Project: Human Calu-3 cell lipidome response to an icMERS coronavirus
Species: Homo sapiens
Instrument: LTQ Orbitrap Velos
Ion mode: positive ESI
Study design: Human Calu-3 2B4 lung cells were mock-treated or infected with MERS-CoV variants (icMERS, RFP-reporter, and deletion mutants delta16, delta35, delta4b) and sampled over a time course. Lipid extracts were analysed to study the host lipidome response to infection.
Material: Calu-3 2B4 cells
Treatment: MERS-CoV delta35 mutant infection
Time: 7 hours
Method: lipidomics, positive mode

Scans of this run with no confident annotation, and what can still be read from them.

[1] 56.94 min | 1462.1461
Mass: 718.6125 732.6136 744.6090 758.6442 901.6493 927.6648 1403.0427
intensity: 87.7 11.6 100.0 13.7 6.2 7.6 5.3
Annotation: Best ion formula, uncertain: C80H164N2NaO14P2+. Another ion of the same compound would help confirm this. Some main peaks are unassigned, so the spectrum may be mixed.

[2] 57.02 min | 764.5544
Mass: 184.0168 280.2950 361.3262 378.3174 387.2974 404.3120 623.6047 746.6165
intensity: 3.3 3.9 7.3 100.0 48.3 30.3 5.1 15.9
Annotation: Composition C44H79NO7P+; not identified further. This scan alone may not settle the call.

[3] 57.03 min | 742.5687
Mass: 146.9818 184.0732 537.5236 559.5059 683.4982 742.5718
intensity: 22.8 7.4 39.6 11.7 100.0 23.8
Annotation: Neutral losses: C3H9N to 683.4982. Fragments: 683.4982 C37H73NaO7P+, 537.5236 C35H69O3+, 146.9818 C2H5NaO4P+. Ion C40H82NNaO7P+, likely [M+Na]+ of C40H82NO7P; structure open. Class: Glycerophospholipids.

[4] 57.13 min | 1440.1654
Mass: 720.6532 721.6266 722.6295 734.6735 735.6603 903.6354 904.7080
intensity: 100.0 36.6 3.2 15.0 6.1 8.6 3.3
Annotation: Best ion formula, uncertain: C80H165N2O14P2+. Another ion of the same compound would help confirm this. Some main peaks are unassigned, so the spectrum may be mixed.

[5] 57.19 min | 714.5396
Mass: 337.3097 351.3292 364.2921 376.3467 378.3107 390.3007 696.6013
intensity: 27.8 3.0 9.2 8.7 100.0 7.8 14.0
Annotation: Composition C40H77NO7P+; not identified further. This scan alone may not settle the call.

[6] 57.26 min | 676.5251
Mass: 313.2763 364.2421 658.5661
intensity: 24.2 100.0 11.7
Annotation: Composition C37H75NO7P+; not identified further. This scan alone may not settle the call.

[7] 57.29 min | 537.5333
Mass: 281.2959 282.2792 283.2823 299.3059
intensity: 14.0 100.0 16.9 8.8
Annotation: Assigned ions: 282.2792 C18H36NO+, 281.2959 C18H37N2+. Tentatively N-[2-(hexadecanoylamino)ethyl]hexadecanamide, CCCCCCCCCCCCCCCC(=O)NCCNC(=O)CCCCCCCCCCCCCCC or a related isomer (C34H68N2O2, [M+H]+).
Candidates for C34H68N2O2 [M+H]+, with the chance of each: 68% N-[2-(hexadecanoylamino)ethyl]hexadecanamide, CCCCCCCCCCCCCCCC(=O)NCCNC(=O)CCCCCCCCCCCCCCC; 32% other

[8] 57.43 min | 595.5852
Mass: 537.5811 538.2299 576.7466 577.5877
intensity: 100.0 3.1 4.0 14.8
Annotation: Likely inorganic or metal-containing ion.
